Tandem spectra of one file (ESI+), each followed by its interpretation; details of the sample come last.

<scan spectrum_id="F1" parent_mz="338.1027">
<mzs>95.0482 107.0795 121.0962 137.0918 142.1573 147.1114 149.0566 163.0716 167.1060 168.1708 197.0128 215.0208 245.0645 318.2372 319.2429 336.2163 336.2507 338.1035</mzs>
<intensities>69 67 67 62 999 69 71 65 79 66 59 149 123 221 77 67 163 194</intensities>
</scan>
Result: Low-mass fragments fit 107.0795 C3H11N2O2+. RT 4.9 min.

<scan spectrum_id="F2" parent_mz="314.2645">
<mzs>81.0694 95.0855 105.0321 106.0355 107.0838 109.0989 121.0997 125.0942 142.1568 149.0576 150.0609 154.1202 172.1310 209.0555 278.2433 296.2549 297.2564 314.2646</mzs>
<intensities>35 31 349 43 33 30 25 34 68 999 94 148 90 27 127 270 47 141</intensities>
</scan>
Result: Ion formula probably C18H36NO3+. This scan alone may not settle the call. Some main peaks are unassigned, so the spectrum may be mixed. RT 4.9 min.

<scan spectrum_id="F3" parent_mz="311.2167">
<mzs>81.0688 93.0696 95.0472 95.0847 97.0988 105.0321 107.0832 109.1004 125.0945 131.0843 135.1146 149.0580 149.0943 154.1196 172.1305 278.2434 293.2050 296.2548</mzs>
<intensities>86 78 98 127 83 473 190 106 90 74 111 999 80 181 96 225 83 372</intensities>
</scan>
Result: Ion formula probably C18H31O4+. RT 4.9 min.
Peak assignments: 149.0943: C10H13O+; 149.0580: C9H9O2+; 135.1146: C10H15+; 131.0843: C10H11+; 125.0945: C8H13O+; 109.1004: C8H13+; 105.0321: C7H5O+; 95.0847: C7H11+; 95.0472: C6H7O+; 93.0696: C7H9+; 81.0688: C6H9+

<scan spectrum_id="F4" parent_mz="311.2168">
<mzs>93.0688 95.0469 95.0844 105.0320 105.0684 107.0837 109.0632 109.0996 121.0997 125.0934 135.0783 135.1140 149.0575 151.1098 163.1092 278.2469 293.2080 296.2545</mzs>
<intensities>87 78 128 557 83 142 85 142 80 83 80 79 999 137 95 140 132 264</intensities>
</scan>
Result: Ion formula probably C18H31O4+. RT 4.9 min.
Peak assignments: 293.2080: C18H29O3+ (H2O lost); 151.1098: C10H15O+; 149.0575: C9H9O2+; 135.0783: C9H11O+; 121.0997: C9H13+; 109.0996: C8H13+; 109.0632: C7H9O+; 107.0837: C8H11+; 105.0684: C8H9+; 105.0320: C7H5O+; 95.0844: C7H11+; 93.0688: C7H9+

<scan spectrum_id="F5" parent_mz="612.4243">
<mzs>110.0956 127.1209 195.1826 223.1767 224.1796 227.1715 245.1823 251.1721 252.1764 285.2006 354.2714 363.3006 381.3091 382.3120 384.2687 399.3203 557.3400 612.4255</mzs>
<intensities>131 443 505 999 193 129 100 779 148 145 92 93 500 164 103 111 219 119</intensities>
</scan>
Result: Low-mass fragments fit 127.1209 C7H15N2+. RT 4.9 min.

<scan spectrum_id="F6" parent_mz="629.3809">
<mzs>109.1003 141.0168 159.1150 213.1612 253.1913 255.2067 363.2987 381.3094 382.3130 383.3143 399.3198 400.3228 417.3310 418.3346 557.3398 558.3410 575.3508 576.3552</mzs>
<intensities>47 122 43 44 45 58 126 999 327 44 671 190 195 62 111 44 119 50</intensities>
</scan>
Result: Ion formula probably C33H57O11+. This scan alone may not settle the call. RT 4.9 min.

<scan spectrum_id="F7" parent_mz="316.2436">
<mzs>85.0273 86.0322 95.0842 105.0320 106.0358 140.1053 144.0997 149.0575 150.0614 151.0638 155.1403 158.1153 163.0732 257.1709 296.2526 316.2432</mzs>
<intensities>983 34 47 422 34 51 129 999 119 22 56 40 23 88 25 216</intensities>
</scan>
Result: Ion formula probably C17H34NO4+. Likely class: Fatty Acyls. This scan alone may not settle the call. RT 5.0 min.
Peak assignments: 257.1709: C14H25O4+ (C3H9N lost); 149.0575: C9H9O2+; 144.0997: C7H14NO2+; 140.1053: C8H14NO+; 105.0320: C7H5O+; 95.0842: C7H11+; 85.0273: C4H5O2+

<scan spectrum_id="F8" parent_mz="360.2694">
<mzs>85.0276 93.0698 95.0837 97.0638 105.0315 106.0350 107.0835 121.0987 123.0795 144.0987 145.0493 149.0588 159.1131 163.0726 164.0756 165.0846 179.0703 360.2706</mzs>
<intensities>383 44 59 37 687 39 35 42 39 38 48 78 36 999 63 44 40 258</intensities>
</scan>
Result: Ion formula probably C19H38NO5+. This scan alone may not settle the call. RT 5.0 min.
Peak assignments: 360.2706: C19H38NO5+ (precursor); 179.0703: C10H11O3+; 149.0588: C9H9O2+; 145.0493: C6H9O4+; 105.0315: C7H5O+; 95.0837: C7H11+; 93.0698: C7H9+; 85.0276: C4H5O2+

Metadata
Organism: Homo sapiens
Instrument: maXis
Preparation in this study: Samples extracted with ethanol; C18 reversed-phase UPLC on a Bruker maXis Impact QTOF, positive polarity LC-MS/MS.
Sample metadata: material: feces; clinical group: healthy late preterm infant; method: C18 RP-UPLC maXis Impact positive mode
